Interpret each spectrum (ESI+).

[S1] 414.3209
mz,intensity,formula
85.1017,27,C6H13+
89.0602,51,
91.0546,3,
93.0703,10,C7H9+
95.0496,3,
121.0649,78,C8H9O+
133.0859,27,
135.0803,2,
147.0804,6,C10H11O+
163.1116,2,
165.0909,48,C10H13O2+
177.1122,6,
183.1015,4,C10H15O3+
209.1170,13,C12H17O3+
227.1278,3,
247.2053,7,
271.1537,100,C14H23O5+
291.2314,6,
397.2944,6,C23H41O5+ loss of NH3
Best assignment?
Ion C23H44NO5+, likely [M+NH4]+ of C23H40O5; structure open. Confidence 1.00. It comes off at 640 s.
Structure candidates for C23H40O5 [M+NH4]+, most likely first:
- CCCCCCC(C)(C)c1ccc(OCCOCCOCCOCCO)cc1, p=30%
- not listed, p=70%

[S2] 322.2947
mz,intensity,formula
81.0704,2,
85.1017,15,C6H13+
89.0602,100,
95.0857,3,
98.0006,32,
107.0707,6,C4H11O3+
109.1016,3,
133.0859,26,
151.0965,94,C6H15O4+
281.0521,2,
283.0307,3,
299.0617,14,
305.2688,16,C17H37O4+ loss of NH3
Identity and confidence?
[M+NH4]+ of C17H36O4; a weak lead is 2-[2-(2-undecoxyethoxy)ethoxy]ethanol, CCCCCCCCCCCOCCOCCOCCO or something close to it. Confidence 0.62. It comes off at 640 s.
Structure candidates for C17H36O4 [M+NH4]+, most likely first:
- 2-[2-(2-undecoxyethoxy)ethoxy]ethanol, CCCCCCCCCCCOCCOCCOCCO, p=62%
- 2-[2-[2-(9-methyldecoxy)ethoxy]ethoxy]ethanol, CC(C)CCCCCCCCOCCOCCOCCO, p=5%
- not listed, p=33%

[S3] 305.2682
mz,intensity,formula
80.0501,17,
81.0705,27,C6H9+
85.1017,19,C6H13+
89.0603,100,
90.9773,18,
93.0704,20,C7H9+
95.0858,29,C7H11+
107.0859,25,C8H11+
109.0652,20,C7H9O+
109.1014,29,C8H13+
119.0858,16,C9H11+
121.0650,61,
121.1012,20,C9H13+
123.1171,17,C9H15+
133.1013,15,C10H13+
135.0802,32,
135.1169,21,C10H15+
151.0968,34,C6H15O4+
161.1325,19,C12H17+
163.1119,36,
175.0579,15,
185.1326,13,
189.0732,21,
217.1049,15,
231.1189,21,
249.1487,18,
287.2007,16,
287.2369,25,
What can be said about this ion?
[M+H]+ of C17H36O4; a weak lead is 2-[2-(2-undecoxyethoxy)ethoxy]ethanol, CCCCCCCCCCCOCCOCCOCCO or something close to it. A better scan would help confirm this. Confidence 0.52. It comes off at 640 s.
Structure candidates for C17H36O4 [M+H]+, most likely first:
- 2-[2-(2-undecoxyethoxy)ethoxy]ethanol, CCCCCCCCCCCOCCOCCOCCO, p=52%
- 2-[2-[2-(8-methyldecoxy)ethoxy]ethoxy]ethanol, CCC(C)CCCCCCCOCCOCCOCCO, p=3%
- 2-[2-[2-(2-methyldecoxy)ethoxy]ethoxy]ethanol, CCCCCCCCC(C)COCCOCCOCCO, p=3%
- not listed, p=42%

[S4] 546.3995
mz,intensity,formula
85.1017,22,C6H13+
87.0446,11,C4H7O2+
89.0602,100,
91.0546,2,
93.0704,5,C7H9+
121.0650,36,C8H9O+
131.0704,3,
133.0860,71,
135.0805,5,C9H11O+
147.0804,12,C10H11O+
149.0961,7,C10H13O+
163.1118,5,C11H15O+
165.0910,25,C10H13O2+
177.1122,16,
191.1066,3,
209.1172,11,C12H17O3+
211.1326,2,
247.2055,25,C17H27O+
273.2210,2,
291.2316,34,C19H31O2+
315.1803,3,
335.2580,7,
359.2063,2,
403.2327,15,C20H35O8+
529.3735,15,C29H53O8+ loss of NH3
Best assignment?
[M+NH4]+ of C29H52O8; a weak lead is CCCCCCCCCc1ccc(OCCOCCOCCOCCOCCOCCOCCO)cc1 or something close to it. Likely class: Benzene and substituted derivatives. Confidence 0.52. It comes off at 640 s.
Structure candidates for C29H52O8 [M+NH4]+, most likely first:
- CCCCCCCCCc1ccc(OCCOCCOCCOCCOCCOCCOCCO)cc1, p=22%
- CCCCCCC(C)(C)c1ccc(OCCOCCOCCOCCOCCOCCOCCO)cc1, p=18%
- not listed, p=60%

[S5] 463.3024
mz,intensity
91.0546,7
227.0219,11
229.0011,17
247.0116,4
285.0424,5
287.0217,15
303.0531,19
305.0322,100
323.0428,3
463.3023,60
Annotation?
Tentative composition C25H44NaO6+. Some main peaks are unassigned, so the spectrum may be mixed. It comes off at 641 s.

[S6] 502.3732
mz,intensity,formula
85.1017,20,C6H13+
87.0446,7,C4H7O2+
89.0602,100,
91.0547,3,
93.0703,9,C7H9+
119.0492,3,
121.0650,62,C8H9O+
133.0860,67,
135.0805,6,C9H11O+
147.0804,12,C10H11O+
149.0961,8,C10H13O+
163.1117,5,C11H15O+
165.0910,42,C10H13O2+
177.1123,15,
191.1068,2,
209.1171,14,C12H17O3+
247.2055,22,C17H27O+
271.1536,4,C14H23O5+
291.2316,37,
315.1797,4,
335.2582,4,
359.2062,41,C18H31O7+
485.3470,22,C27H49O7+ loss of NH3
What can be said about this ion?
[M+NH4]+ of C27H48O7; a weak lead is CCCCCCCCCc1ccc(OCCOCCOCCOCCOCCOCCO)cc1 or something close to it. Confidence 0.51. It comes off at 642 s.
Structure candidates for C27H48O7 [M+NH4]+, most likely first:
- CCCCCCC(C)(C)c1ccc(OCCOCCOCCOCCOCCOCCO)cc1, p=21%
- CCCCCCCCCc1ccc(OCCOCCOCCOCCOCCOCCO)cc1, p=14%
- not listed, p=65%

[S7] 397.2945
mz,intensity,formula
85.1017,25,C6H13+
89.0602,62,
91.0547,5,C7H7+
93.0703,16,C7H9+
95.0497,5,C6H7O+
103.0545,2,
119.0495,2,
121.0650,100,C8H9O+
133.0860,27,
135.0806,3,
139.0756,2,
147.0805,8,C10H11O+
149.0959,3,
163.1117,2,
165.0910,53,C10H13O2+
177.1124,5,
183.1016,4,C10H15O3+
209.1171,12,C12H17O3+
227.1271,3,
247.2056,7,C17H27O+
271.1539,51,C14H23O5+
291.2320,7,C19H31O2+
Annotation?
[M+H]+ of C23H40O5; a weak lead is nonoxynol 4, CCCCCCCCCc1ccc(OCCOCCOCCOCCO)cc1 or something close to it. Confidence 0.51. It comes off at 642 s.
Structure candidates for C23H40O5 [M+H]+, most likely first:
- CCCCCCC(C)(C)c1ccc(OCCOCCOCCOCCO)cc1, p=25%
- nonoxynol 4, CCCCCCCCCc1ccc(OCCOCCOCCOCCO)cc1, p=19%
- not listed, p=56%

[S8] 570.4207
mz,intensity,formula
83.0861,3,
85.1017,27,C6H13+
87.0446,19,C4H7O2+
89.0602,79,C4H9O2+
97.1017,6,C7H13+
99.1172,2,
103.0393,100,C4H7O3+
103.0757,15,C5H11O2+
107.0705,4,
111.1170,5,C8H15+
113.1329,2,
117.0912,8,C6H13O2+
121.0860,2,
131.0705,7,C6H11O3+
133.0860,39,C6H13O3+
147.0650,10,C6H11O4+
147.1015,7,C7H15O3+
163.0967,3,
175.0962,3,
177.1121,14,C8H17O4+
191.0918,2,
207.1228,3,
221.1384,2,
235.1172,4,C10H19O6+
257.2473,9,C16H33O2+
301.2726,4,
371.2289,3,
553.4393,4,
Annotation?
[M+NH4]+ of C28H56O10; a weak lead is CCCCCCCCCCCCOCCOCCOCCOCCOCCOCCOCCOCC(=O)O or something close to it. Likely class: Carboxylic acids and derivatives. Confidence 0.54. It comes off at 647 s.
Structure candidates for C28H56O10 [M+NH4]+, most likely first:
- CCCCCCCCCCCCOCCOCCOCCOCCOCCOCCOCCOCC(=O)O, p=54%
- not listed, p=46%

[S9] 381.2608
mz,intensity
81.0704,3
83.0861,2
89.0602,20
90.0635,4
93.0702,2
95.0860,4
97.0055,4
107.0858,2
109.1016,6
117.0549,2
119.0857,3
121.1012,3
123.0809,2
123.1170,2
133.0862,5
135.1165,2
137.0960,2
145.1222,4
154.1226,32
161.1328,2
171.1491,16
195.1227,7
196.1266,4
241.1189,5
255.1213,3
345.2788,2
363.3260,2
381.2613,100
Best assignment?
By mass alone: 171.1491 C9H19N2O+, 161.1328 C12H17+, 154.1226 C9H16NO+, 145.1222 C8H17O2+, 137.0960 C9H13O+, 133.0862 C6H13O3+, 123.1170 C9H15+, 123.0809 C8H11O+, 121.1012 C9H13+, 119.0857 C9H11+, 117.0549 C5H9O3+, 109.1016 C8H13+, 107.0858 C8H11+, 95.0860 C7H11+, 93.0702 C7H9+, 89.0602 C4H9O2+, 83.0861 C6H11+, 81.0704 C6H9+. Commonly read as 133.0862 (polyethylene glycol unit), 89.0602 (polyethylene glycol unit), though other structures fit. It comes off at 647 s.

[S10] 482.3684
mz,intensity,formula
83.0860,3,
85.1017,33,C6H13+
87.0446,6,C4H7O2+
89.0602,100,C4H9O2+
95.0860,2,
97.1016,4,C7H13+
99.1171,2,
103.0394,15,C4H7O3+
103.0756,5,C5H11O2+
109.1016,3,
111.1169,5,C8H15+
117.0548,3,
125.1328,2,
131.0705,2,
133.0651,2,
133.0860,62,C6H13O3+
135.0809,2,
147.1016,3,
177.1120,18,C8H17O4+
195.1221,4,
239.1495,3,
283.1751,24,C12H27O7+
386.2701,2,
465.3797,22,
Best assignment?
Ion C24H52NO8+, likely [M+NH4]+ of C24H48O8; structure open. Confidence 0.82. It comes off at 649 s.
Structure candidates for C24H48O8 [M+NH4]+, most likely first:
- 3,6,9,12,15,18-Hexaoxatriacontanoic acid, CCCCCCCCCCCCOCCOCCOCCOCCOCCOCC(=O)O, p=24%
- not listed, p=76%

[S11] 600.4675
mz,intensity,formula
85.1017,15,C6H13+
87.0445,6,C4H7O2+
89.0602,100,C4H9O2+
97.1016,4,C7H13+
105.0702,5,C8H9+
111.1171,3,
117.0911,8,C6H13O2+
133.0859,54,C6H13O3+
177.1120,16,C8H17O4+
221.1379,3,
257.2473,7,C16H33O2+
271.1539,2,
301.2734,4,C18H37O3+
415.2535,4,
583.4415,6,C30H63O10+ loss of NH3
600.4686,2,precursor
What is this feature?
[M+NH4]+ of C30H62O10; a weak lead is CCCCCCCCCCOCC(C)OCC(C)OCCOCCOCCOCCOCCOCCOCCO or something close to it. Likely class: Organooxygen compounds. Confidence 0.50. It comes off at 649 s.
Structure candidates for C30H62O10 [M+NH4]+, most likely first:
- CCCCCCCCCCOCC(C)OCC(C)OCCOCCOCCOCCOCCOCCOCCO, p=50%
- Polidocanol, CCCCCCCCCCCCOCCOCCOCCOCCOCCOCCOCCOCCOCCO, p=3%
- not listed, p=47%

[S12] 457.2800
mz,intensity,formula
79.0548,3,
81.0706,3,
87.0269,2,
91.0549,3,
93.0702,3,
95.0860,7,C7H11+
105.0703,15,C8H9+
107.0860,4,
109.1017,3,
121.1018,4,C9H13+
133.0649,21,C9H9O+
133.1010,2,
134.0726,10,C9H10O+•
135.0804,96,C9H11O+
143.0886,5,C8H15S+
151.0755,15,C9H11O2+
159.1167,2,
161.0961,2,
165.0369,29,C9H9OS+
167.0525,10,C9H11OS+
179.0523,13,C10H11OS+
277.1619,39,C17H25OS+
295.1725,100,C17H27O2S+
399.2134,2,
Identity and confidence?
Ion C25H45O3S2+, likely [M+H]+ of C25H44O3S2; structure open. Confidence 0.81. It comes off at 649 s.

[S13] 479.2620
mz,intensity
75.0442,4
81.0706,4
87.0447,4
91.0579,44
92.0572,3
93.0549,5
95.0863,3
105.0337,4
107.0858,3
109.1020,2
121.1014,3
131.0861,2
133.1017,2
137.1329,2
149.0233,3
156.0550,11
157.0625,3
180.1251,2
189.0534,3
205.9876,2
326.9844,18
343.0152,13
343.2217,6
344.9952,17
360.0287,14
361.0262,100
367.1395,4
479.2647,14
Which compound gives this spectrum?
Tentative composition C25H44NaO3S2+. This ion alone may not settle the call. Some main peaks are unassigned, so the spectrum may be mixed. It comes off at 650 s.

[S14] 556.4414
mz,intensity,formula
85.1017,17,C6H13+
87.0446,6,C4H7O2+
89.0602,100,C4H9O2+
97.1016,4,C7H13+
99.1172,2,
105.0702,3,
111.1172,3,
117.0912,10,C6H13O2+
131.0703,10,C6H11O3+
133.0859,57,C6H13O3+
177.1121,17,C8H17O4+
213.2210,2,
221.1383,3,
227.1275,2,
257.2472,7,C16H33O2+
283.1752,2,
301.2736,4,
371.2275,5,C16H35O9+
539.4156,8,C28H59O9+ loss of NH3
Best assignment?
[M+NH4]+ of C28H58O9; a weak lead is Octaethylene glycol monododecyl ether, CCCCCCCCCCCCOCCOCCOCCOCCOCCOCCOCCOCCO or something close to it. Likely class: Organooxygen compounds. Confidence 0.58. It comes off at 650 s.
Structure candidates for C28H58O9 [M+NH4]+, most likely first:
- Octaethylene glycol monododecyl ether, CCCCCCCCCCCCOCCOCCOCCOCCOCCOCCOCCOCCO, p=58%
- not listed, p=42%

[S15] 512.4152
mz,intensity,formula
85.1017,17,C6H13+
87.0446,5,C4H7O2+
89.0602,100,C4H9O2+
97.1016,4,C7H13+
99.1173,2,
105.0701,3,
111.1170,3,
117.0911,6,C6H13O2+
133.0859,55,C6H13O3+
177.1120,15,C8H17O4+
213.2213,2,
221.1381,3,
239.1490,2,
257.2473,7,C16H33O2+
301.2733,4,
327.2009,9,C14H31O8+
495.3889,12,C26H55O8+ loss of NH3
Identity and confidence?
[M+NH4]+ of C26H54O8; a weak lead is Dodecylheptaglycol, CCCCCCCCCCCCOCCOCCOCCOCCOCCOCCOCCO or something close to it. Likely class: Organooxygen compounds. Confidence 0.54. It comes off at 651 s.
Structure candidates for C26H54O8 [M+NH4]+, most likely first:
- Dodecylheptaglycol, CCCCCCCCCCCCOCCOCCOCCOCCOCCOCCOCCO, p=54%
- not listed, p=46%

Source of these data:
Source given for the study: environmental samples
Mass spectrometer: Q Exactive
Run details: setting: reef; method: C18 reverse phase, Q Exactive; material: seawater dissolved organic matter; extract: solid phase extraction (PPL), methanol elution; depth (m): 10
Study: DOM samples from Aruba 2019
MassIVE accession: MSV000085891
